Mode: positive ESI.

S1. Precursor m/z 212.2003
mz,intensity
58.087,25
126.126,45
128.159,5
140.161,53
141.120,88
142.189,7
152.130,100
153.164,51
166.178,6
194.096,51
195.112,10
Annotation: Tentative composition C13H26NO+. This scan alone may not settle the call. Some main peaks are unassigned, so the spectrum may be mixed. RT = 27.7 min

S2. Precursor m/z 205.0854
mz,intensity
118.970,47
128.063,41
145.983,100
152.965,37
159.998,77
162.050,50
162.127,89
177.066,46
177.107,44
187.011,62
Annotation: Tentative composition C12H13O3+. This scan alone may not settle the call. RT = 26.7 min

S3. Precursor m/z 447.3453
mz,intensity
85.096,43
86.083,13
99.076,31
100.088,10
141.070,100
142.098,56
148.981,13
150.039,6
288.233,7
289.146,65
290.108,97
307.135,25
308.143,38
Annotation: Tentative composition C28H47O4+. Some main peaks are unassigned, so the spectrum may be mixed. RT = 27.5 min

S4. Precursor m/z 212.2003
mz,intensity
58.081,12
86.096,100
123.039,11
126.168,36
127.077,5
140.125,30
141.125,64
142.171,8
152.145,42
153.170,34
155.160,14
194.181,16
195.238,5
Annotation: Tentative composition C13H26NO+. Some main peaks are unassigned, so the spectrum may be mixed. RT = 26.6 min

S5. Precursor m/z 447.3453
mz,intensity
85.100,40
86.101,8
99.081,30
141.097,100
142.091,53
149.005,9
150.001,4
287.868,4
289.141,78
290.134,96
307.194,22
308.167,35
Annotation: Tentative composition C28H47O4+. This scan alone may not settle the call. Some main peaks are unassigned, so the spectrum may be mixed. RT = 26.8 min

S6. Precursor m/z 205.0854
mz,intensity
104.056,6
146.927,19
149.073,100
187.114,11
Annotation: Tentative composition C12H13O3+. This scan alone may not settle the call. Some main peaks are unassigned, so the spectrum may be mixed. RT = 26.7 min

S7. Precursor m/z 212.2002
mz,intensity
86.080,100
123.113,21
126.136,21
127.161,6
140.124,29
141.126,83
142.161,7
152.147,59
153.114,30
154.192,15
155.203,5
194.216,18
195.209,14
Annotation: Tentative composition C13H26NO+. This scan alone may not settle the call. Some main peaks are unassigned, so the spectrum may be mixed. RT = 28.0 min

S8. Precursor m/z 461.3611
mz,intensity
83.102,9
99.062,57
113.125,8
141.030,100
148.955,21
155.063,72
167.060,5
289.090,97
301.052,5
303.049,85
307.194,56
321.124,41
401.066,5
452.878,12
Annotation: Tentative composition C29H49O4+. Another ion of the same compound would help confirm this. Some main peaks are unassigned, so the spectrum may be mixed. RT = 26.4 min

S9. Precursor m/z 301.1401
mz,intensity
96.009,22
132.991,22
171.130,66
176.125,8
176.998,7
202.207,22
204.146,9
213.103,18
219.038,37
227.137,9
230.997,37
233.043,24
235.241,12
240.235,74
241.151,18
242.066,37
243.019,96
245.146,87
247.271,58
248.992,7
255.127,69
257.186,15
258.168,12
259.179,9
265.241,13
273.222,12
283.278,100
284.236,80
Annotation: Tentative composition C16H22NaO4+. This scan alone may not settle the call. Some main peaks are unassigned, so the spectrum may be mixed. RT = 26.5 min

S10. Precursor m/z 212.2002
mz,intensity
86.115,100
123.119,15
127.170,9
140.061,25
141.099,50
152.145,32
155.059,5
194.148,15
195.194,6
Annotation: Tentative composition C13H26NO+. This scan alone may not settle the call. Some main peaks are unassigned, so the spectrum may be mixed. RT = 27.3 min

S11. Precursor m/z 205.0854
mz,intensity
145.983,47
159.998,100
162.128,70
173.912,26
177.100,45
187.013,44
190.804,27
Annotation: Tentative composition C12H13O3+. This scan alone may not settle the call. RT = 26.2 min

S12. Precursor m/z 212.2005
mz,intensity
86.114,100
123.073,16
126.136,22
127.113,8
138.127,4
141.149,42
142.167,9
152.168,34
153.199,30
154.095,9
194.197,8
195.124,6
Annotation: Tentative composition C13H26NO+. This scan alone may not settle the call. Some main peaks are unassigned, so the spectrum may be mixed. RT = 26.3 min

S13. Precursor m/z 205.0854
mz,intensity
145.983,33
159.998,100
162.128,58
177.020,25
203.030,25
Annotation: Tentative composition C12H13O3+. This scan alone may not settle the call. RT = 26.5 min

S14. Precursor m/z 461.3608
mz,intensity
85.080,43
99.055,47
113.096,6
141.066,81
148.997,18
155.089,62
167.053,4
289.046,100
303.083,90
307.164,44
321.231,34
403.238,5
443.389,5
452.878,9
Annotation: Tentative composition C29H49O4+. Another ion of the same compound would help confirm this. Some main peaks are unassigned, so the spectrum may be mixed. RT = 27.9 min

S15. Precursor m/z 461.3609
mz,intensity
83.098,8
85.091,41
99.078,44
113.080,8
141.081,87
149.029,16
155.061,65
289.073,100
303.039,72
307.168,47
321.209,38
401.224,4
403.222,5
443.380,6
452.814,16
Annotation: Tentative composition C29H49O4+. Another ion of the same compound would help confirm this. Some main peaks are unassigned, so the spectrum may be mixed. RT = 27.6 min

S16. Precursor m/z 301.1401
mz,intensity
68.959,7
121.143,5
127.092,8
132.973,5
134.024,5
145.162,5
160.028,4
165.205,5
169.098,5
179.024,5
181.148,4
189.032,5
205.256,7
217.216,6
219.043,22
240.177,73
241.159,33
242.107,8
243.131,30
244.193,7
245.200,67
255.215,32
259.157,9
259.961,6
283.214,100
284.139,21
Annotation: Tentative composition C16H22NaO4+. This scan alone may not settle the call. Some main peaks are unassigned, so the spectrum may be mixed. RT = 26.2 min

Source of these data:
Acquired on: LTQ Velos ETD
Sample: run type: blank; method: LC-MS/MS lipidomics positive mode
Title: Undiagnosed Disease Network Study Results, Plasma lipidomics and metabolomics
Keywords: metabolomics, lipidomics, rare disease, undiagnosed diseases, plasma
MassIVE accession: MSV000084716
